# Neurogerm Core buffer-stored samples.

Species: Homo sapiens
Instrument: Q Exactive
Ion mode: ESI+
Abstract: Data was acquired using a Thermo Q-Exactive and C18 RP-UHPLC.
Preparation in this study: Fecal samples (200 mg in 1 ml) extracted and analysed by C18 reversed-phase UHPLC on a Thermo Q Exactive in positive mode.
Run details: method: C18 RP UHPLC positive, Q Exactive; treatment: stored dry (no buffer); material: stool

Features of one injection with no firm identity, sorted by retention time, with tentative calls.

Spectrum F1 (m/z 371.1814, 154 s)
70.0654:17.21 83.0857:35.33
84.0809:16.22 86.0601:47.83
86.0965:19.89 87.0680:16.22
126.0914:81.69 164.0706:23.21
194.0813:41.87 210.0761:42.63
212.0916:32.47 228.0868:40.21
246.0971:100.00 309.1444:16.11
Small ions: 126.0914 C7H12NO+, 86.0965 C5H12N+, 86.0601 C4H8NO+, 84.0809 C5H10N+, 83.0857 C6H11+, 70.0654 C4H8N+. Commonly read as 86.0965 (leucine or isoleucine immonium), 84.0809 (lysine or pipecolate immonium), 70.0654 (proline immonium), though other structures fit. Formula candidates: C17H27N2O7+ 0.40.

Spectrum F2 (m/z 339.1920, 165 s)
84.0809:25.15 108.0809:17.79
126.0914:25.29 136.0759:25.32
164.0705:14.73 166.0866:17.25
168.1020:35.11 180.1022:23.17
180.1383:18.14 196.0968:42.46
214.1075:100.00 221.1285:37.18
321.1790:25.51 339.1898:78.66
Tentative composition C17H27N2O5+. This ion alone may not settle the call. Confidence 0.70.

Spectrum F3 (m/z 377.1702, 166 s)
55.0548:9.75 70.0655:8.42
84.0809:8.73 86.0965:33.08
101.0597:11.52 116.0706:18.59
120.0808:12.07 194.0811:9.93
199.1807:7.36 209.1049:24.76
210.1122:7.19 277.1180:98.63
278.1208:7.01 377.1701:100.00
Small ions: 120.0808 C8H10N+, 116.0706 C5H10NO2+, 101.0597 C5H9O2+, 86.0965 C5H12N+, 84.0809 C5H10N+, 70.0655 C4H8N+, 55.0548 C4H7+. Commonly read as 86.0965 (leucine or isoleucine immonium), though other structures fit. Formula candidates: C19H25N2O6+ 0.80. The first would be C19H24N2O6 as [M+H]+.

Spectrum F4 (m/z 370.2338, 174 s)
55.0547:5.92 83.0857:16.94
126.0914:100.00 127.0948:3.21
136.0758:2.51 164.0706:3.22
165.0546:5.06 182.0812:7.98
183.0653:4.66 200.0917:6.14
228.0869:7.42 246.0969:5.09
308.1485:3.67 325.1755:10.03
Precursor loses C2H7N to 325.1755. Small ions: 126.0914 C7H12NO+, 83.0857 C6H11+, 55.0547 C4H7+. Formula candidates: C18H32N3O5+ 0.30.

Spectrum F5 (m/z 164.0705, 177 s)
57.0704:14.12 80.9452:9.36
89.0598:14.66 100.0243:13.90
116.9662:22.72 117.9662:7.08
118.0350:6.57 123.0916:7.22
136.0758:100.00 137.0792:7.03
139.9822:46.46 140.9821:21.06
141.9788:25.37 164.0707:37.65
Precursor loses CO to 136.0758. Composition C9H10NO2+; not identified further. This ion alone may not settle the call.

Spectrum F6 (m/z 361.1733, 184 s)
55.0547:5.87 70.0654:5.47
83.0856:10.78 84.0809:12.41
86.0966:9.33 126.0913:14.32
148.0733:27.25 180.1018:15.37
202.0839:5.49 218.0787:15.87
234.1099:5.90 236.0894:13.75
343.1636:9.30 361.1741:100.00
Precursor loses H2O to 343.1636. Tentative composition C17H26N2NaO5+. Confidence 0.57.

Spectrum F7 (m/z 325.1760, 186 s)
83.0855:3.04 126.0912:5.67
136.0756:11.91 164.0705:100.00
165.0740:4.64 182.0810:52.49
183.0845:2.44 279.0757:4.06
Tentative composition C16H25N2O5+. This spectrum alone may not be enough to confirm it. Confidence 0.70.

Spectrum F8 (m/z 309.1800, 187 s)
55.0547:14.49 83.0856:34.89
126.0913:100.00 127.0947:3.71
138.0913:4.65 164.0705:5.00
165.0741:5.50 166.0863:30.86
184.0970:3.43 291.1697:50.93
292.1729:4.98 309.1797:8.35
Precursor loses H2O to 291.1697. Tentative composition C16H25N2O4+. A better scan would help confirm this. Confidence 0.86.

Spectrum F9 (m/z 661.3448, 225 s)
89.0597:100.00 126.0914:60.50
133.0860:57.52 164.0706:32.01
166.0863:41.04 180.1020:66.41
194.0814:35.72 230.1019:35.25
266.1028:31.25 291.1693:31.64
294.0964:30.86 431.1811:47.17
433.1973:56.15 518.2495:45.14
Small ions: 133.0860 C6H13O3+, 126.0914 C7H12NO+, 89.0597 C4H9O2+. Commonly read as 133.0860 (polyethylene glycol unit), 89.0597 (polyethylene glycol unit), though other structures fit.

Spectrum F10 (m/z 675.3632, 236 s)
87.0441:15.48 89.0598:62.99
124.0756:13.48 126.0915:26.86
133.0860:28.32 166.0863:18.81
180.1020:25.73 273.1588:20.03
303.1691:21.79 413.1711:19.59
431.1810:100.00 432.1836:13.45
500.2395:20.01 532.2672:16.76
Small ions: 133.0860 C6H13O3+, 126.0915 C7H12NO+, 124.0756 C7H10NO+, 89.0598 C4H9O2+, 87.0441 C4H7O2+. Commonly read as 133.0860 (polyethylene glycol unit), 89.0598 (polyethylene glycol unit), though other structures fit.

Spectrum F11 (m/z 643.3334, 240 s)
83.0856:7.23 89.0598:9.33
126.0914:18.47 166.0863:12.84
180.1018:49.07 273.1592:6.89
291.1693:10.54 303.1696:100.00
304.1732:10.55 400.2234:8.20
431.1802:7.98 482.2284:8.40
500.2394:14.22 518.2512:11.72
C33H47N4O9+; most likely C33H46N4O9 as [M+H]+. No structure assigned. Confidence 0.79.

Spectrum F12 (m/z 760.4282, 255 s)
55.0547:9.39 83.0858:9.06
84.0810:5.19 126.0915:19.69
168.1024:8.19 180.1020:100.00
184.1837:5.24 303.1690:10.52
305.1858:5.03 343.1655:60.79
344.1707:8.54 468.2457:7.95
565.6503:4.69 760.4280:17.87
Small ions: 126.0915 C7H12NO+, 84.0810 C5H10N+, 83.0858 C6H11+, 55.0547 C4H7+.

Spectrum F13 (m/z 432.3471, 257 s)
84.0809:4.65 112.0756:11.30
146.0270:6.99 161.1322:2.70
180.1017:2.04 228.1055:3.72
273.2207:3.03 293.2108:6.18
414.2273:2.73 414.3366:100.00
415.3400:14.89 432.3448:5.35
Precursor loses H2O to 414.3366. Tentatively CC1CNC2C(C)C3C(CC4C5CCC6CC(O)CCC6(C)C5CCC43C)OC2(O)C1 or a related isomer (C27H45NO3, [M+H]+). Class: Steroids and steroid derivatives. Confidence 0.51.
Chance of each structure for C27H45NO3 [M+H]+: CC1CNC2C(C)C3C(CC4C5CCC6CC(O)CCC6(C)C5CCC43C)OC2(O)C1 0.35; CC1CNC2(CC1O)OC1CC3C4CCC5CC(O)CCC5(C)C4CCC3(C)C1C2C 0.06; Peimine, CC1CCC2N(C1)CC1C3CC4C(CC(O)C5CC(O)CCC54C)C3CCC1C2(C)O 0.03; not listed 0.56

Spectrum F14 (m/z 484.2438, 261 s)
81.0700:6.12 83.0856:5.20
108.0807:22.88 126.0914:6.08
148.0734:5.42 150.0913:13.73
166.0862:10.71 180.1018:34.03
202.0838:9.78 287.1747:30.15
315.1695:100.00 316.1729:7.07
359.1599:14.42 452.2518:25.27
C26H34N3O6+; most likely C26H33N3O6 as [M+H]+. No structure assigned. Confidence 0.73.

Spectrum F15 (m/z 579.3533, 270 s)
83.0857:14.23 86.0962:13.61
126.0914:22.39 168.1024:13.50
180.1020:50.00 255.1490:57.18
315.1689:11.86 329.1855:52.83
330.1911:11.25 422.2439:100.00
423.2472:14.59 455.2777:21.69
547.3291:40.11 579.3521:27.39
Precursor loses CH4O to 547.3291. C33H47N4O5+; most likely C33H46N4O5 as [M+H]+. No structure assigned. Confidence 0.70.

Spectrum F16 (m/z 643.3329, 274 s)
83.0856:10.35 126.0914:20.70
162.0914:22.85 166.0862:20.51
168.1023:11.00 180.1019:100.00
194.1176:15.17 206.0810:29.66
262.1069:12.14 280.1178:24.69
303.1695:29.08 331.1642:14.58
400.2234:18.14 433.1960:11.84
Small ions: 126.0914 C7H12NO+, 83.0856 C6H11+.

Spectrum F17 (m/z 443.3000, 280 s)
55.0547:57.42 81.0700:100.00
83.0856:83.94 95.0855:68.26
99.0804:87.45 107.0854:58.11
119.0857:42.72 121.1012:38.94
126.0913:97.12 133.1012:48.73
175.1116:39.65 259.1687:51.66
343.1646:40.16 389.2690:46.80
Precursor loses 3 H2O to 389.2690. Tentative composition C24H43O7+. Confidence 0.56.

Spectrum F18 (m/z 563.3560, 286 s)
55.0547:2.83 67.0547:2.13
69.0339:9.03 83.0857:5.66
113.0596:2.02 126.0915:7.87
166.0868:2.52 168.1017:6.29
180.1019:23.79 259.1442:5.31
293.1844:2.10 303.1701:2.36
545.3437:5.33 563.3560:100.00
Small ions: 166.0868 C9H12NO2+, 126.0915 C7H12NO+, 83.0857 C6H11+, 69.0339 C4H5O+, 67.0547 C5H7+, 55.0547 C4H7+.

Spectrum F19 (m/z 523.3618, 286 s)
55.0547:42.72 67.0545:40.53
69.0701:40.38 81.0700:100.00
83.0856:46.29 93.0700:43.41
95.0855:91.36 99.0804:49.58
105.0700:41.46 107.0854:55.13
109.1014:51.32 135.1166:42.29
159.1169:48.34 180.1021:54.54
Small ions: 159.1169 C12H15+, 109.1014 C8H13+, 107.0854 C8H11+, 95.0855 C7H11+, 93.0700 C7H9+, 83.0856 C6H11+, 81.0700 C6H9+, 55.0547 C4H7+.

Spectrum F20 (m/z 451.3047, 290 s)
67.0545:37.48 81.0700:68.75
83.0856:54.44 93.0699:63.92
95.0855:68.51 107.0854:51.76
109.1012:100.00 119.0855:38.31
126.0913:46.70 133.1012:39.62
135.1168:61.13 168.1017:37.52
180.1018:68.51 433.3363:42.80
Tentative composition C26H43O6+. Confidence 0.59.

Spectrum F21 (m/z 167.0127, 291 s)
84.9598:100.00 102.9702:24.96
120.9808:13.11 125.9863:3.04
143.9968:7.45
Reads as inorganic or metal-containing ion. Confidence 0.80.

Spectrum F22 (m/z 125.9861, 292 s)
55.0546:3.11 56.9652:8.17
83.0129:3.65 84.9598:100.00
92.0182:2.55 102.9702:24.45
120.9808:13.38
Probably not a sample metabolite as such: calcium adduct ion, CaC3H4NO2+. Confidence 0.65.

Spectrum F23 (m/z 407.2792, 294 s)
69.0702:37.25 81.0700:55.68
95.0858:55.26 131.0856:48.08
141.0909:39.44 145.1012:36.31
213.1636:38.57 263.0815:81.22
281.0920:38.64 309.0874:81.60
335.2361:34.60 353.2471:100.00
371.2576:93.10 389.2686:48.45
Precursor loses H2O to 389.2686, 2 H2O to 371.2576, 3 H2O to 353.2471. C24H39O5+; most likely C24H38O5 as [M+H]+. No structure assigned. Confidence 0.85.
Chance of each structure for C24H38O5 [M+H]+: 3-Dehydrocholic acid, CC(CCC(=O)O)C1CCC2C3C(O)CC4CC(=O)CCC4(C)C3CC(O)C12C 0.12; C=CCCC=CC=CCCCCCCC1CCC(C2CCC(CC(=O)O)OO2)O1 0.04; not listed 0.84

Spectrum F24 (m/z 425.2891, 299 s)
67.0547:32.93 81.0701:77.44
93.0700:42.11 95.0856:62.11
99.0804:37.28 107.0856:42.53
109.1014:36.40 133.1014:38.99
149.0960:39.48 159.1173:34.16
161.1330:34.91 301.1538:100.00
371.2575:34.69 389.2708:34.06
Precursor loses 3 H2O to 371.2575. C24H41O6+; most likely C24H40O6 as [M+H]+. No structure assigned. Confidence 0.74.
Chance of each structure for C24H40O6 [M+H]+: muqubilone, CC(=O)CCCC(C)(C)C(=O)CCC(C)=CCCC1(C)CCC(C(C)C(=O)O)OO1 0.23; CCC1C(CCCCCCC2(C)CC(C)(CC(=O)O)OO2)C2C(O)C(O)C=C(C)C12 0.04; not listed 0.73

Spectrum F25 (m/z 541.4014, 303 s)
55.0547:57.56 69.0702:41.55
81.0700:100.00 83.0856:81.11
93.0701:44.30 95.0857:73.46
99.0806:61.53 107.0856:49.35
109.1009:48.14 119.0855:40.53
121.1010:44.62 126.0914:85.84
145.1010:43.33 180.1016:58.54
Small ions: 126.0914 C7H12NO+, 109.1009 C8H13+, 107.0856 C8H11+, 99.0806 C6H11O+, 95.0857 C7H11+, 83.0856 C6H11+, 81.0700 C6H9+, 55.0547 C4H7+. Formula candidates: C33H53N2O4+ 0.11.

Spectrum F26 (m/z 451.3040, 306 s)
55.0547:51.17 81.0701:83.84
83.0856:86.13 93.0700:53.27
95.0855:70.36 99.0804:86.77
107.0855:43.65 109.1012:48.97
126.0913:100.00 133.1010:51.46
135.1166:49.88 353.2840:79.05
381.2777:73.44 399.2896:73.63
Tentative composition C26H43O6+. A better scan would help confirm this. Confidence 0.71.

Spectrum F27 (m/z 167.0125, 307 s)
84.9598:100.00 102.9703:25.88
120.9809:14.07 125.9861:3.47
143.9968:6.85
Probably not a sample metabolite as such: calcium adduct ion, CaC5H7N2O2+. Confidence 0.89.

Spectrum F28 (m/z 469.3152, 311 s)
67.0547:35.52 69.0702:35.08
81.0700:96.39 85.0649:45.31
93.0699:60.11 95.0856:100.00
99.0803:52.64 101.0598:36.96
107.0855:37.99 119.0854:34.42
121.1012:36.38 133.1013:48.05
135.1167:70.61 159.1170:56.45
Small ions: 159.1170 C12H15+, 135.1167 C10H15+, 133.1013 C10H13+, 107.0855 C8H11+, 95.0856 C7H11+, 93.0699 C7H9+, 85.0649 C5H9O+, 81.0700 C6H9+. Formula candidates: C26H45O7+ 0.83.

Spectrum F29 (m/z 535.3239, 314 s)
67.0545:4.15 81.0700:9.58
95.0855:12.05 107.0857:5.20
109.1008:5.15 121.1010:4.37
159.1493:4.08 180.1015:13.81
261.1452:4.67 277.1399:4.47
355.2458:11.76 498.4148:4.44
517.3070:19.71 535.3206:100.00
Small ions: 159.1493 C8H19N2O+, 121.1010 C9H13+, 109.1008 C8H13+, 107.0857 C8H11+, 95.0855 C7H11+, 81.0700 C6H9+, 67.0545 C5H7+.
